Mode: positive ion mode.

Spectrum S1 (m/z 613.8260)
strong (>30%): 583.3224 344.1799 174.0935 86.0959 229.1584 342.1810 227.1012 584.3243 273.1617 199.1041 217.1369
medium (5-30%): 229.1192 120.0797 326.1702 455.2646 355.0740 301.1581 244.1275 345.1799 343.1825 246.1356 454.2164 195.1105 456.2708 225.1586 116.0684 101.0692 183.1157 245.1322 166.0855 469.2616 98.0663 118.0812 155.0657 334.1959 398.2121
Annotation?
By mass alone: 86.0959 C5H12N+. Commonly read as 86.0959 (leucine or isoleucine immonium), though other structures fit. Eluted at 3.2 min.

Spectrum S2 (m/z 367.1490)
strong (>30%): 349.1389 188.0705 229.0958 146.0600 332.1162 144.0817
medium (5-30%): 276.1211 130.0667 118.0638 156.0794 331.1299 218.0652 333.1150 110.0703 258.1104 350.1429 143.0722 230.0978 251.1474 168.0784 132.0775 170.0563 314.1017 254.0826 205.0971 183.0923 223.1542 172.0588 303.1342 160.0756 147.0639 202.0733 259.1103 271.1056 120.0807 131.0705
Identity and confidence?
[M+H]+ of C17H22N2O7; probably 1-beta-D-Glucopyranosyl-L-tryptophan, NC(Cc1cn(C2OC(CO)C(O)C(O)C2O)c2ccccc12)C(=O)O or a near isomer. Confidence 0.83. Eluted at 0.7 min.
Chance of each structure for C17H22N2O7 [M+H]+: Tryptophan 2-C-mannoside, NC(Cc1c(C2OC(CO)C(O)C(O)C2O)[nH]c2ccccc12)C(=O)O: 30%; 1-beta-D-Glucopyranosyl-L-tryptophan, NC(Cc1cn(C2OC(CO)C(O)C(O)C2O)c2ccccc12)C(=O)O: 22%; O=C(O)C1Cc2c([nH]c3ccccc23)C(C(O)C(O)C(O)C(O)CO)N1: 3%; other: 45%
Peak assignments: m/z 118.0638 C8H8N+; m/z 120.0807 C8H10N+; m/z 143.0722 C10H9N+•; m/z 144.0817 C10H10N+; m/z 146.0600 C9H8NO+; m/z 156.0794 C11H10N+; m/z 160.0756 C10H10NO+; m/z 168.0784 C9H12O3+•; m/z 172.0588 C7H10NO4+; m/z 183.0923 C12H11N2+; m/z 188.0705 C11H10NO2+; m/z 205.0971 C11H13N2O2+; m/z 218.0652 C8H12NO6+; m/z 229.0958 C13H13N2O2+; m/z 258.1104 C15H16NO3+; m/z 271.1056 C15H15N2O3+; m/z 276.1211 C15H18NO4+; m/z 303.1342 C16H19N2O4+; m/z 314.1017 C17H16NO5+; m/z 331.1299 C17H19N2O5+; m/z 349.1389 C17H21N2O6+

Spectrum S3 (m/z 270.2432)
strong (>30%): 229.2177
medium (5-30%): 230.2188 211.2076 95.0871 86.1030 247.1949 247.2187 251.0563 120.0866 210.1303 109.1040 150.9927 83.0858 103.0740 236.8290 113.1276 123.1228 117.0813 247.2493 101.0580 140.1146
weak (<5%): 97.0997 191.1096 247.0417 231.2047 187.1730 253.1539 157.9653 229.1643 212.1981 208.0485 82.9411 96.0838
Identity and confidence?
Composition C16H32NO2+; not identified further. Eluted at 5.9 min.

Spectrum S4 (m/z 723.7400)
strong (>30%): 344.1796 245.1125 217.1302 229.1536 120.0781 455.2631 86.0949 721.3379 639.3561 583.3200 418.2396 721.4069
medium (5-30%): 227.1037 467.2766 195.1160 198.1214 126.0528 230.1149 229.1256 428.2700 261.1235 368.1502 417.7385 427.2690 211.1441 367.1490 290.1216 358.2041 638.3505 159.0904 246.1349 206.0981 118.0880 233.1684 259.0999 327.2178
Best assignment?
By mass alone: 86.0949 C5H12N+. Commonly read as 86.0949 (leucine or isoleucine immonium), though other structures fit. Eluted at 3.2 min.

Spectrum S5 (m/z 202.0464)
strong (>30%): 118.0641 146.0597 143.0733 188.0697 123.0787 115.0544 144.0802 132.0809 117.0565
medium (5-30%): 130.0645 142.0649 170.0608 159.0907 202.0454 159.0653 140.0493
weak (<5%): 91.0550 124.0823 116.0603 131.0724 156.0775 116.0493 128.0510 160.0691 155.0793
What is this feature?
By mass alone: 130.0645 C9H8N+. Commonly read as 130.0645 (indole methylene), though other structures fit. Eluted at 0.7 min.

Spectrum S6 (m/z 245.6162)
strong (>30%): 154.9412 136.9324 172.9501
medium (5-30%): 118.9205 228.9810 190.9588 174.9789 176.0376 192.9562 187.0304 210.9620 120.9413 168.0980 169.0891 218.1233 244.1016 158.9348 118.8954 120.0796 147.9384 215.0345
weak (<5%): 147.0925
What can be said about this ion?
Reads as inorganic or metal-containing ion. Confidence 0.80. Eluted at 4.2 min.

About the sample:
Study organism: Homo sapiens
Instrument: maXis
Sample metadata: setting: anaerobic; extract: SPE, 100% methanol elution; medium: tryptic soy broth; material: culture supernatant; strain: Fusobacterium sp. CM21; method: C18 reverse phase, positive ESI, maXis Impact HD
Study: HMP cultures full set
Keywords: bacteria, cultures, gut
